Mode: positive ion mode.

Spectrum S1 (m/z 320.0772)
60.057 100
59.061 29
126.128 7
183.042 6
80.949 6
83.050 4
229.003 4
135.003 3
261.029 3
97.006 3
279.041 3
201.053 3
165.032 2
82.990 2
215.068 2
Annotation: Fragments with one fitting formula: 59.061 C2H7N2+. It comes off at 103 s.

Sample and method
Organism or sample type: Homo sapiens
Mass spectrometer: Q-Exactive
Preparation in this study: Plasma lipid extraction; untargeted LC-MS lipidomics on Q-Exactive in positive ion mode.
Clinical group: early-stage lung cancer
Method: positive mode LC-MS, Q-Exactive
Material: plasma
Data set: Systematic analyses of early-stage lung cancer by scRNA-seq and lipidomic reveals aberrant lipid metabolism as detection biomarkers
